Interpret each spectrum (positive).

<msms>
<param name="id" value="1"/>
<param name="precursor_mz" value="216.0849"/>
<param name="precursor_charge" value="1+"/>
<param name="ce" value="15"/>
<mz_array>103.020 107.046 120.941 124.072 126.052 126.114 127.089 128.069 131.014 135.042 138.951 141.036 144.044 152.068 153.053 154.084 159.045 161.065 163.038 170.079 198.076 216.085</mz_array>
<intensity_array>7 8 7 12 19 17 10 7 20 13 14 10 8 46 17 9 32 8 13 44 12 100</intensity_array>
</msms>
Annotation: Best ion formula, uncertain: C9H14NO5+. The call may need more than this one scan. RT 14.7 min.

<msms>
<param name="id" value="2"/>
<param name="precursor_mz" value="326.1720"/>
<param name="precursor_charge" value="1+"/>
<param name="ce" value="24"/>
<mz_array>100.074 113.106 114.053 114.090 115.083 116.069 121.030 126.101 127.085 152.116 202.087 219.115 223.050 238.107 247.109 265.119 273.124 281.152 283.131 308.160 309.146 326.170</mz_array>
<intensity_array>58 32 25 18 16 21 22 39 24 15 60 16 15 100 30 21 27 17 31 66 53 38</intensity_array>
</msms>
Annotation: Mass differences fit NH3 to 309.146, H2O to 308.160. By mass alone: 126.101 C6H12N3+, 114.090 C6H12NO+, 113.106 C6H13N2+, 100.074 C5H10NO+. RT 14.7 min.

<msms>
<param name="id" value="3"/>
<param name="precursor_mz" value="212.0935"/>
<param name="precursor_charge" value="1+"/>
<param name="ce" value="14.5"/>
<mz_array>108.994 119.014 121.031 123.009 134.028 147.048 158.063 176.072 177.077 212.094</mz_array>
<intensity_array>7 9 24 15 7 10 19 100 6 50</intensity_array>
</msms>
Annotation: Mass differences fit 2 H2O to 176.072, 3 H2O to 158.063, C3H9NO2 to 121.031. Tentative formulas, best first: C7H18NO4S+, score 0.16. RT 14.7 min.

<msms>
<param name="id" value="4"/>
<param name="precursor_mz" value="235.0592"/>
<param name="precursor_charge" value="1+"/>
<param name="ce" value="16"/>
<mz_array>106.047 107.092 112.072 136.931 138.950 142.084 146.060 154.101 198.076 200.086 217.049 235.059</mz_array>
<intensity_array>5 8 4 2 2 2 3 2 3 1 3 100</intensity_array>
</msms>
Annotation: Mass differences fit H2O to 217.049. RT 14.7 min.

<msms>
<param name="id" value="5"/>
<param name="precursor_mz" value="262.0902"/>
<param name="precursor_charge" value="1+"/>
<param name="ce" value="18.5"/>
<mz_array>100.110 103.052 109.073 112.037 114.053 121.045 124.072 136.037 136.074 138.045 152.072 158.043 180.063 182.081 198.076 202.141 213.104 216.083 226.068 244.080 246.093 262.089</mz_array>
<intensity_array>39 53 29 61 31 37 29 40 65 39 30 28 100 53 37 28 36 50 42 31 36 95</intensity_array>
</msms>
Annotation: The ion is C10H16NO7+. Another ion of the same compound would help confirm this. RT 14.7 min.

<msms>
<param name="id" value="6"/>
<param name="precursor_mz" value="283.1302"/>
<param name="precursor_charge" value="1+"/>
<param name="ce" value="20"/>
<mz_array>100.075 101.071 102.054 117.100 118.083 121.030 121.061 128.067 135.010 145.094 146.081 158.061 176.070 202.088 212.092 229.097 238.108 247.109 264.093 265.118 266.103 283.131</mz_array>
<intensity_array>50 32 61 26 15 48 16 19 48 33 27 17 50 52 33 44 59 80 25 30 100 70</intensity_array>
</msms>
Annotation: Ion C10H23N2O5S+, likely [M+H]+ of C10H22N2O5S; structure open. Estimated probability 0.75. RT 14.7 min.
Peak formulas, by exact mass: 283.131 C10H23N2O5S+ precursor; 266.103 C10H20NO5S+ (NH3 lost); 247.109 C10H19N2O3S+ (2 H2O lost); 238.108 C9H20NO4S+ (CH3NO lost); 212.092 C7H18NO4S+ (C3H5NO lost); 202.088 C9H16NO2S+ (CH7NO3 lost); 158.061 C7H12NOS+; 146.081 C6H12NO3+; 135.010 C4H7O3S+; 121.030 C4H9O2S+; 102.054 C4H8NO2+; 101.071 C4H9N2O+; 100.075 C5H10NO+

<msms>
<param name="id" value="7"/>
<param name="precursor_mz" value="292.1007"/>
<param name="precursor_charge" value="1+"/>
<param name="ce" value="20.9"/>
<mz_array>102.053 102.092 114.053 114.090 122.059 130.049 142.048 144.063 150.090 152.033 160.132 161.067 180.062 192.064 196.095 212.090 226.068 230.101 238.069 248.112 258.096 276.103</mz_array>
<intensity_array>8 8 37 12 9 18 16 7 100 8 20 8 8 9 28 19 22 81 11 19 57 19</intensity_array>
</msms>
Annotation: Ion C11H18NO8+, likely [M+H]+ of C11H17NO8; structure open. Estimated probability 0.81. RT 14.7 min.
Peak formulas, by exact mass: 238.069 C11H12NO5+ (3 H2O lost); 230.101 C10H16NO5+ (CH2O3 lost); 212.090 C10H14NO4+ (CH4O4 lost); 196.095 C10H14NO3+ (CH4O5 lost); 192.064 C10H10NO3+; 160.132 C8H18NO2+; 152.033 C7H6NO3+; 150.090 C9H12NO+; 144.063 C6H10NO3+; 142.048 C6H8NO3+; 130.049 C5H8NO3+; 122.059 C7H8NO+; 114.090 C6H12NO+; 114.053 C5H8NO2+; 102.053 C4H8NO2+

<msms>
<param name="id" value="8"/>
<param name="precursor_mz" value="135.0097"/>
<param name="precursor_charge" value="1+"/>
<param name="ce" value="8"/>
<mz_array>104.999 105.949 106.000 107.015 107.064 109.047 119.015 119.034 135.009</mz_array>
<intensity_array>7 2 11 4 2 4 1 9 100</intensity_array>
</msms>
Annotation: Mass differences fit CO to 107.015, CH2O to 104.999. RT 14.7 min.

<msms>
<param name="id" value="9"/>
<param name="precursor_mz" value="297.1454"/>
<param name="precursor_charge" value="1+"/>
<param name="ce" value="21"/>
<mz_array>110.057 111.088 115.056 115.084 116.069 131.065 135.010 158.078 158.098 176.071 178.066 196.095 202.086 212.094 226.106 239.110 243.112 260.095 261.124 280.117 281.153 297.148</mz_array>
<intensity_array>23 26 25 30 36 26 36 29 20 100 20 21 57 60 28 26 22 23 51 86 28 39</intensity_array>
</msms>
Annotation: Mass differences fit NH3 to 280.117, 2 H2O to 261.124. By mass alone: 116.069 C5H10NO2+. RT 14.7 min.

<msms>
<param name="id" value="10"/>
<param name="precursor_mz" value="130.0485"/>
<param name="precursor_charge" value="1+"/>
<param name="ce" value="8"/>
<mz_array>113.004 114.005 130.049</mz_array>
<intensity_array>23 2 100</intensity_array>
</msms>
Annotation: Best ion formula, uncertain: C5H8NO3+. A better scan would help confirm this. RT 14.8 min.

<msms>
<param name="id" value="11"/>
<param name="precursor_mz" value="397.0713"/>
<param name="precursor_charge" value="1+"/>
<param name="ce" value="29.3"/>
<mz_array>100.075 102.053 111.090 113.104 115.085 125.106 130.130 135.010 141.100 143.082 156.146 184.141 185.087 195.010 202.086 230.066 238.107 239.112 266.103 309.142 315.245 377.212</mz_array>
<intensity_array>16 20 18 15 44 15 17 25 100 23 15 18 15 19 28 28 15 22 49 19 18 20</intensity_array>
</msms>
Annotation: By mass alone: 125.106 C7H13N2+. RT 14.8 min.

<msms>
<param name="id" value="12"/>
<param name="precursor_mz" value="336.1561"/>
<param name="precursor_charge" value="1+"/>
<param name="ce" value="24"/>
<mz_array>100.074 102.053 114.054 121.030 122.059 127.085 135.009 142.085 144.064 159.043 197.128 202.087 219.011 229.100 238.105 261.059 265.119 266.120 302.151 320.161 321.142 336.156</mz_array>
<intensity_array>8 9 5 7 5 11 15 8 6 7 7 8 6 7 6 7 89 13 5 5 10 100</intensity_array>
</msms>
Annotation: By mass alone: 144.064 C6H10NO3+, 142.085 C7H12NO2+, 127.085 C6H11N2O+, 122.059 C7H8NO+, 114.054 C5H8NO2+, 100.074 C5H10NO+. RT 14.8 min.

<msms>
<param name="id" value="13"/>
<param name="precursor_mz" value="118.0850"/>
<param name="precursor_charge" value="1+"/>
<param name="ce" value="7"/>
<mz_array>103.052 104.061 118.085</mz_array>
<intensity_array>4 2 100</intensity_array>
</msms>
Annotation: Best ion formula, uncertain: C5H12NO2+. A better scan would help confirm this. RT 14.8 min.

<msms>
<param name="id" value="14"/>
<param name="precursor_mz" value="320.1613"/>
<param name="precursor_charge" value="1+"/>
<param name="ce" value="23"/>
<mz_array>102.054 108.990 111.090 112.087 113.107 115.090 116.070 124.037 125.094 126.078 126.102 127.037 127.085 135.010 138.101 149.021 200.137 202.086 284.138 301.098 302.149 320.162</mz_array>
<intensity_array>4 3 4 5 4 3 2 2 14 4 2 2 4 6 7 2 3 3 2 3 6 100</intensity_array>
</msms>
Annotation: Mass differences fit H2O to 302.149. By mass alone: 138.101 C7H12N3+, 127.037 C6H7O3+, 113.107 C6H13N2+, 102.054 C4H8NO2+. RT 14.8 min.

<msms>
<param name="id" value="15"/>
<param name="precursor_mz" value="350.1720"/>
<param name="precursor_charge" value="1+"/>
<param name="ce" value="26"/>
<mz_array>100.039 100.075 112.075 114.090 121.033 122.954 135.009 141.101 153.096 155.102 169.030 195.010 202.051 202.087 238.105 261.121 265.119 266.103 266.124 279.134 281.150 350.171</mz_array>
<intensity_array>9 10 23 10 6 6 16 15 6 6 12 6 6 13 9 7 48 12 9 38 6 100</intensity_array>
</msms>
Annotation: By mass alone: 141.101 C7H13N2O+, 114.090 C6H12NO+, 100.075 C5H10NO+, 100.039 C4H6NO2+. RT 14.8 min.

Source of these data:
Organism: Homo sapiens
Acquired on: Agilent 6550 QTOF
Clinical group: unexplained infertility
Method: HILIC positive mode
Material: follicular fluid
Run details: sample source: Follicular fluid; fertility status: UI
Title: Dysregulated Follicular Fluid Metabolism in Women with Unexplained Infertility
